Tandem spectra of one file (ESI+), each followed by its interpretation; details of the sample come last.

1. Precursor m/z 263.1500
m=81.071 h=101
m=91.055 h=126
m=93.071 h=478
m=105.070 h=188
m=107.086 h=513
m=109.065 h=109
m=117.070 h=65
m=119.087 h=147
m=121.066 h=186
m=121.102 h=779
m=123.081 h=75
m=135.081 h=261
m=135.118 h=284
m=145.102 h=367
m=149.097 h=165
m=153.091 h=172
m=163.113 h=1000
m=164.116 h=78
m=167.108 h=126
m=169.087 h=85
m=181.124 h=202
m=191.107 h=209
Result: Tentative formulas, best first: C12H23O6+ (93% of fragment height). If right, neutral C12H22O6, [M+H]+. Assuming C12H23O6+: peaks explained: 191.107 C12H15O2+, 181.124 C11H17O2+, 169.087 C9H13O3+, 167.108 C10H15O2+, 163.113 C11H15O+, 149.097 C10H13O+, 145.102 C11H13+, 135.118 C10H15+, 135.081 C9H11O+, 121.102 C9H13+, 121.066 C8H9O+, 119.087 C9H11+, 117.070 C9H9+, 109.065 C7H9O+, 107.086 C8H11+, 105.070 C8H9+, 93.071 C7H9+, 91.055 C7H7+, 81.071 C6H9+. RT = 208 s

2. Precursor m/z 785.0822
m=153.020 h=44 C7H5O4+
m=259.024 h=42
m=277.036 h=1000 C13H9O7+
m=278.039 h=173
m=279.041 h=25
m=303.015 h=128
m=304.018 h=22
m=321.025 h=21
m=785.080 h=38
Result: C34H25O22+; most likely C34H24O22 as [M+H]+. No structure assigned. Likely class: Tannins. RT = 209 s.
Chance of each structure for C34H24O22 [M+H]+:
  Pedunculagin, O=C1OCC2OC(O)C3OC(=O)c4cc(O)c(O)c(O)c4-c4c(cc(O)c(O)c4O)C(=O)OC3C2OC(=O)c2cc(O)c(O)c(O)c2-c2c1cc(O)c(O)c2O, p=0.30
  something else, p=0.70

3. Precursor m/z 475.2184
m=85.029 h=56 C4H5O2+
m=107.086 h=68 C8H11+
m=121.102 h=105 C9H13+
m=123.080 h=59
m=125.097 h=426 C8H13O+
m=135.081 h=92 C9H11O+
m=136.062 h=53
m=137.097 h=79 C9H13O+
m=149.097 h=1000 C10H13O+
m=149.133 h=156 C11H17+
m=150.099 h=119
m=151.115 h=143
m=153.021 h=73
m=153.091 h=225 C9H13O2+
m=154.098 h=53
m=163.149 h=139 C12H19+
m=173.133 h=88
m=191.144 h=431 C13H19O+
m=192.146 h=58
m=209.154 h=936 C13H21O2+
m=210.160 h=119
m=303.015 h=110
Result: C22H35O11+; most likely C22H34O11 as [M+H]+. No structure assigned. RT = 219 s

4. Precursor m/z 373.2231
m=95.087 h=133 C7H11+
m=107.087 h=127 C8H11+
m=109.066 h=74 C7H9O+
m=109.102 h=686 C8H13+
m=110.106 h=71
m=119.087 h=162 C9H11+
m=121.102 h=86 C9H13+
m=123.081 h=140
m=123.118 h=104 C9H15+
m=133.102 h=187 C10H13+
m=135.118 h=1000 C10H15+
m=136.121 h=90
m=137.097 h=260 C9H13O+
m=149.134 h=100 C11H17+
m=151.113 h=159 C10H15O+
m=151.149 h=278 C11H19+
m=153.128 h=71 C10H17O+
m=165.165 h=83 C12H21+
m=175.149 h=460 C13H19+ (loss of C6H14O7)
m=193.160 h=682 C13H21O+ (loss of C6H12O6)
m=194.163 h=83
m=211.171 h=398 C13H23O2+ (loss of C6H10O5)
Result: C19H33O7+; most likely C19H32O7 as [M+H]+. No structure assigned. Likely class: Fatty Acyls. RT = 245 s.
Chance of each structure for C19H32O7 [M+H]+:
  CC1=CC(=O)CC(C)(C)C1CCC(C)OC1OC(CO)C(O)C(O)C1O, p=0.12
  something else, p=0.88

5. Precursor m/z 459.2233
m=95.087 h=118 C7H11+
m=107.086 h=86 C8H11+
m=109.102 h=686 C8H13+
m=119.086 h=174 C9H11+
m=121.103 h=100 C9H13+
m=123.082 h=97
m=123.118 h=83 C9H15+
m=127.040 h=88 C6H7O3+
m=133.102 h=196 C10H13+
m=135.118 h=1000 C10H15+
m=136.121 h=124
m=137.097 h=225 C9H13O+
m=149.133 h=136 C11H17+
m=151.113 h=120 C10H15O+
m=151.149 h=242 C11H19+
m=153.129 h=87 C10H17O+
m=165.165 h=85 C12H21+
m=175.149 h=523 C13H19+
m=176.153 h=93
m=193.160 h=829 C13H21O+
m=194.163 h=119
m=211.170 h=456 C13H23O2+
Result: [M+H]+ of C22H34O10; a weak lead is CC1=CC(=O)CC(C)(C)C1CCC(C)OC1OC(COC(=O)CC(=O)O)C(O)C(O)C1O or something close to it. Likely class: Fatty Acyls. RT = 258 s.
Chance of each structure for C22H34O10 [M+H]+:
  CC1=CC(=O)CC(C)(C)C1CCC(C)OC1OC(COC(=O)CC(=O)O)C(O)C(O)C1O, p=0.68
  something else, p=0.32

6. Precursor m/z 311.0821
m=92.050 h=195 C6H6N+ (*c1ccc(N)cc1)
m=108.045 h=397 C6H6NO+
m=109.048 h=24
m=127.051 h=42 C5H7N2O2+ (loss of C7H8N2O2S)
m=141.054 h=44
m=154.062 h=105 C6H8N3O2+ (*Nc1cc(OC)nc(OC)n1)
m=155.069 h=63
m=156.012 h=352 C6H6NO2S+ (*S(=O)(=O)c1ccc(N)cc1)
m=156.078 h=1000 C6H10N3O2+ (*Nc1cc(OC)nc(OC)n1)
m=157.015 h=24
m=157.080 h=63
m=173.059 h=96
m=218.024 h=91 C6H8N3O4S+ (*S(=O)(=O)Nc1cc(OC)nc(OC)n1)
m=230.081 h=50
m=245.104 h=109 C12H13N4O2+ (loss of H2O2S)
m=311.082 h=144 C12H15N4O4S+ (precursor)
Result: Likely Sulfadimethoxine, COc1cc(NS(=O)(=O)c2ccc(N)cc2)nc(OC)n1 (C12H14N4O4S, [M+H]+). RT = 261 s.
Chance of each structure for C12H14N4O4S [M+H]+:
  Sulfadimethoxine, COc1cc(NS(=O)(=O)c2ccc(N)cc2)nc(OC)n1, p=0.79
  sulphamoprine, COc1cc(OC)nc(NS(=O)(=O)c2ccc(N)cc2)n1, p=0.09
  Sulfadoxine, COc1ncnc(NS(=O)(=O)c2ccc(N)cc2)c1OC, p=0.05
  something else, p=0.07

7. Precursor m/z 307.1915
m=79.056 h=177
m=81.071 h=376 C6H9+
m=91.056 h=442 C7H7+
m=93.070 h=334 C7H9+
m=95.086 h=233 C7H11+
m=105.071 h=409 C8H9+
m=107.088 h=221
m=109.066 h=1000 C7H9O+ (loss of C11H18O3)
m=117.071 h=196 C9H9+ (loss of C9H18O4)
m=119.086 h=426 C9H11+ (loss of C9H16O4)
m=121.066 h=229 C8H9O+ (loss of C10H18O3)
m=129.072 h=271 C10H9+ (loss of C8H18O4)
m=131.087 h=472 C10H11+ (loss of C8H16O4)
m=133.101 h=188
m=137.059 h=307
m=143.087 h=258 C11H11+ (loss of C7H16O4)
m=145.102 h=632 C11H13+ (loss of C7H14O4)
m=147.082 h=178 C10H11O+ (loss of C8H16O3)
m=147.118 h=217 C11H15+ (loss of C7H12O4)
m=161.097 h=235 C11H13O+ (loss of C7H14O3)
m=169.102 h=193
m=171.119 h=419 C13H15+ (loss of C5H12O4)
Result: C18H27O4+; most likely C18H26O4 as [M+H]+. No structure assigned. RT = 268 s

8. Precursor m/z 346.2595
m=81.071 h=208 C6H9+
m=91.055 h=189 C7H7+
m=93.070 h=258 C7H9+
m=95.087 h=290 C7H11+
m=105.071 h=324 C8H9+
m=107.087 h=350 C8H11+
m=109.102 h=181 C8H13+
m=117.071 h=231 C9H9+
m=119.086 h=463 C9H11+
m=121.102 h=198 C9H13+
m=123.081 h=200
m=131.086 h=390 C10H11+
m=133.102 h=416 C10H13+
m=135.118 h=210 C10H15+
m=145.103 h=298 C11H13+
m=147.118 h=325 C11H15+ (loss of C7H21NO5)
m=157.101 h=323
m=159.118 h=1000 C12H15+ (loss of C6H21NO5)
m=161.133 h=339 C12H17+ (loss of C6H19NO5)
m=173.133 h=277 C13H17+ (loss of C5H19NO5)
m=275.203 h=162 C18H27O2+ (loss of H9NO3)
m=331.187 h=185
Result: Ion formula probably C18H36NO5+. This ion alone may not settle the call. RT = 296 s

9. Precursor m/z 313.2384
m=79.056 h=483 C6H7+
m=81.071 h=626 C6H9+
m=91.056 h=654 C7H7+
m=93.071 h=855 C7H9+
m=95.087 h=856 C7H11+
m=105.071 h=1000 C8H9+
m=107.086 h=607 C8H11+
m=109.101 h=514 C8H13+
m=117.071 h=283 C9H9+ (loss of C9H24O4)
m=119.086 h=609 C9H11+ (loss of C9H22O4)
m=121.102 h=363 C9H13+ (loss of C9H20O4)
m=123.081 h=262
m=131.087 h=400 C10H11+ (loss of C8H22O4)
m=133.102 h=854 C10H13+ (loss of C8H20O4)
m=135.118 h=480 C10H15+ (loss of C8H18O4)
m=145.102 h=876 C11H13+ (loss of C7H20O4)
m=147.117 h=719 C11H15+ (loss of C7H18O4)
m=149.096 h=262
m=149.134 h=253 C11H17+ (loss of C7H16O4)
m=159.117 h=306 C12H15+ (loss of C6H18O4)
m=185.135 h=254
m=275.202 h=431
Result: C18H33O4+; most likely C18H32O4 as [M+H]+. No structure assigned. RT = 302 s

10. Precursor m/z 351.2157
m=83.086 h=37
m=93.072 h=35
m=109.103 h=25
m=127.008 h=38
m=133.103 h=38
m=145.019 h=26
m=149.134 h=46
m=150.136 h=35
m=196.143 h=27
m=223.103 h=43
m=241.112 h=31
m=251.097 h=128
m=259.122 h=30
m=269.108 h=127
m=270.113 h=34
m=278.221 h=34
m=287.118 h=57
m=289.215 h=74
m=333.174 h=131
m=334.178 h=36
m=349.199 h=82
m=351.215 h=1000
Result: Small ions: 149.134 C11H17+, 133.103 C10H13+, 109.103 C8H13+, 83.086 C6H11+. RT = 310 s

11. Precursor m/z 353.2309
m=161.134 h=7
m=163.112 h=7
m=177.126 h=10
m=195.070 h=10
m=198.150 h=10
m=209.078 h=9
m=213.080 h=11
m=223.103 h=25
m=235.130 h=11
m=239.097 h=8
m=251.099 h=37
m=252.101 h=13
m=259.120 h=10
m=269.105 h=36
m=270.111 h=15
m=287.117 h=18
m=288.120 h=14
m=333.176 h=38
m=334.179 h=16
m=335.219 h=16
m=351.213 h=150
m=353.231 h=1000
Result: Ion formula probably C18H34NaO5+. This scan alone may not settle the call. RT = 311 s

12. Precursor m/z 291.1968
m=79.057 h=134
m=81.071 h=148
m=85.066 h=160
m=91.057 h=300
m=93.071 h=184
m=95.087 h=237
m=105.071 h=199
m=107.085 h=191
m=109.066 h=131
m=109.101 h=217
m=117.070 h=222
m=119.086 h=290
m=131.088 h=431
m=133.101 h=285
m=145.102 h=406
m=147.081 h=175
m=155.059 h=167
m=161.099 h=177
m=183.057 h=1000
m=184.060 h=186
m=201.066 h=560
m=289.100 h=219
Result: The ion is C18H27O3+. Much of the strong signal is not assigned to this ion. RT = 318 s

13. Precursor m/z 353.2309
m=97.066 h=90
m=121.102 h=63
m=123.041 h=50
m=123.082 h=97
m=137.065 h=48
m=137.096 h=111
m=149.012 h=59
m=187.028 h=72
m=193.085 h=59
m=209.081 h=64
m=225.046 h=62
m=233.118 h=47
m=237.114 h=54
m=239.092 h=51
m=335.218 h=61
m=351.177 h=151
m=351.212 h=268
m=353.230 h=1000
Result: Small ions: 121.102 C9H13+. RT = 334 s

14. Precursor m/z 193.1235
m=77.040 h=163 C6H5+ (loss of C6H12O2)
m=79.055 h=103 C6H7+ (loss of C6H10O2)
m=81.070 h=99 C6H9+ (loss of C6H8O2)
m=91.055 h=1000 C7H7+ (loss of C5H10O2)
m=92.059 h=81
m=93.070 h=193 C7H9+ (loss of C5H8O2)
m=95.051 h=62
m=103.054 h=61 C8H7+ (loss of C4H10O2)
m=105.045 h=110
m=105.071 h=230 C8H9+ (loss of C4H8O2)
m=107.051 h=103 C7H7O+ (loss of C5H10O)
m=109.066 h=119 C7H9O+ (loss of C5H8O)
m=119.050 h=108 C8H7O+ (loss of C4H10O)
m=119.087 h=154 C9H11+ (loss of C3H6O2)
m=121.066 h=50 C8H9O+ (loss of C4H8O)
m=129.069 h=82
m=133.065 h=66 C9H9O+ (loss of C3H8O)
m=135.045 h=113 C8H7O2+ (loss of C4H10)
m=137.061 h=230 C8H9O2+ (loss of C4H8)
m=142.079 h=67
m=147.118 h=137 C11H15+ (loss of CH2O2)
m=191.144 h=59
Result: [M+H]+ of C12H16O2; best candidate, uncertain: Senkyunolide A, CCCCC1OC(=O)C2=C1CCC=C2. RT = 350 s.
Chance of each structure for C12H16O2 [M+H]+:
  Senkyunolide A, CCCCC1OC(=O)C2=C1CCC=C2, p=0.57
  3-butan-2-yl-4,5-dihydro-3H-2-benzofuran-1-one, CCC(C)C1OC(=O)C2=C1CCC=C2, p=0.05
  something else, p=0.38

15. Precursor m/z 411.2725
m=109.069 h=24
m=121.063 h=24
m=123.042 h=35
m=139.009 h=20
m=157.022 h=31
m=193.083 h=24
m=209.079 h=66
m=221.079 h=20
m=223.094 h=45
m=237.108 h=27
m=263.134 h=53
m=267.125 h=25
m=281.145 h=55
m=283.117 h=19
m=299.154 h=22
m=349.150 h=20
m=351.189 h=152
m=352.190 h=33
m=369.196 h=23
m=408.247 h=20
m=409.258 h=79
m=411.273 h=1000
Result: Ion formula probably C21H40NaO6+. This ion alone may not settle the call. RT = 357 s

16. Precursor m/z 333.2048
m=81.068 h=100
m=95.090 h=81
m=105.070 h=82 C8H9+
m=107.087 h=90 C8H11+
m=109.066 h=99 C7H9O+
m=109.103 h=78 C8H13+
m=113.098 h=74
m=115.078 h=92
m=119.086 h=86 C9H11+
m=123.082 h=79
m=133.102 h=152 C10H13+
m=135.117 h=108
m=137.098 h=87 C9H13O+ (loss of C9H17NaO3)
m=137.134 h=71 C10H17+ (loss of C8H13NaO4)
m=139.113 h=118 C9H15O+ (loss of C9H15NaO3)
m=147.118 h=104 C11H15+ (loss of C7H15NaO4)
m=149.097 h=110 C10H13O+ (loss of C8H17NaO3)
m=157.018 h=76
m=163.149 h=116 C12H19+ (loss of C6H11NaO4)
m=173.133 h=86
m=279.231 h=159
m=333.204 h=1000 C18H30NaO4+ (precursor)
Result: Ion formula probably C18H30NaO4+. This scan alone may not settle the call. RT = 375 s

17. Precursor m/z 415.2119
m=91.056 h=136
m=95.088 h=53
m=97.067 h=84
m=99.046 h=67
m=105.070 h=70 C8H9+
m=107.085 h=224 C8H11+
m=110.073 h=62
m=119.086 h=1000 C9H11+
m=120.089 h=114
m=121.063 h=47 C6H10NaO+
m=123.043 h=62 C5H8NaO2+
m=123.080 h=77
m=135.081 h=268 C9H11O+
m=135.116 h=51
m=145.100 h=62
m=179.069 h=50 C8H12NaO3+
m=209.080 h=95 C9H14NaO4+
m=223.099 h=49 C12H15O4+ (loss of C10H17NaO2)
m=241.104 h=50
m=283.121 h=45 C14H19O6+ (loss of C8H13Na)
m=353.196 h=48
m=371.209 h=51
Result: The ion is C22H32NaO6+. This scan alone may not settle the call. RT = 377 s

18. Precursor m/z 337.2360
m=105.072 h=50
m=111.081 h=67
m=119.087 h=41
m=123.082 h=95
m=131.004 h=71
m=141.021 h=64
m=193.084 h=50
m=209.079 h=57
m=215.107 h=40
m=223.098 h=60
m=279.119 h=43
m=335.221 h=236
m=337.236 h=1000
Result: Ion formula probably C18H34NaO4+. This scan alone may not settle the call. RT = 377 s

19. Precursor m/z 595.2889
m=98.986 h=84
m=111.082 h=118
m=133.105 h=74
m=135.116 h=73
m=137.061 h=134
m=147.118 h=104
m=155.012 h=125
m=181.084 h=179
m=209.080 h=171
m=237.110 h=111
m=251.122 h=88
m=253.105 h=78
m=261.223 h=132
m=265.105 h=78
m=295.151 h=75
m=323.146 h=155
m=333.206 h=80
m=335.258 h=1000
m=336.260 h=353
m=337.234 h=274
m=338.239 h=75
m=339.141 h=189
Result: Ion formula probably C27H48O12P+. This scan alone may not settle the call. RT = 378 s

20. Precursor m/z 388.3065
m=81.070 h=123 C6H9+
m=86.061 h=285 C4H8NO+
m=91.055 h=137 C7H7+
m=95.088 h=87
m=100.076 h=70 C5H10NO+
m=102.056 h=97 C4H8NO2+
m=105.070 h=69 C8H9+
m=109.103 h=123 C8H13+
m=121.102 h=67 C9H13+
m=123.122 h=57
m=132.066 h=1000 C5H10NO3+
m=135.117 h=86
m=137.096 h=64 C9H13O+
m=259.206 h=85
m=294.278 h=102
m=306.279 h=105
m=324.291 h=265 C20H38NO2+ (loss of CH2O2 + H2O)
m=325.292 h=56
m=342.299 h=162
m=352.290 h=89
m=370.296 h=126
m=388.306 h=248 C21H42NO5+ (precursor)
Result: C21H42NO5+; most likely C21H41NO5 as [M+H]+. No structure assigned. This scan alone may not settle the call. RT = 381 s

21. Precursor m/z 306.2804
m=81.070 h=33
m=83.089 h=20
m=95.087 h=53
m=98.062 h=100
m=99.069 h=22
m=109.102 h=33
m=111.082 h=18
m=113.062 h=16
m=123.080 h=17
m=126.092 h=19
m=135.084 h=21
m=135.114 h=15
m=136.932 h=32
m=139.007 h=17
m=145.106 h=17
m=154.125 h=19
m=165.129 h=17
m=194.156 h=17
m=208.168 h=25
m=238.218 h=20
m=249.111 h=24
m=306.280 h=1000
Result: The ion is C20H36NO+. RT = 392 s

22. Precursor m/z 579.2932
m=81.071 h=50 C6H9+
m=95.087 h=114 C7H11+
m=98.985 h=176 H4O4P+
m=107.087 h=39
m=109.102 h=64 C8H13+
m=121.104 h=43
m=123.118 h=62 C9H15+
m=133.105 h=52
m=135.118 h=33
m=137.134 h=33
m=149.134 h=85 C11H17+
m=155.012 h=1000 C3H8O5P+
m=156.016 h=34
m=161.135 h=39
m=163.150 h=31
m=165.164 h=35
m=245.228 h=126 C18H29+
m=263.239 h=239 C18H31O+
m=264.243 h=60
m=317.066 h=87 C9H18O10P+
m=337.276 h=298 C21H37O3+
m=338.279 h=111
Result: Ion formula probably C27H48O11P+. Likely class: Glycerophospholipids. RT = 394 s

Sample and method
Source given for the study: food metagenome
MS platform: maXis
Material: food and beverage
Method: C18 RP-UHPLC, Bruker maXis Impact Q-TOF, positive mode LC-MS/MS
Extract: ethanol
Title: Global Foodomics dataset 3500
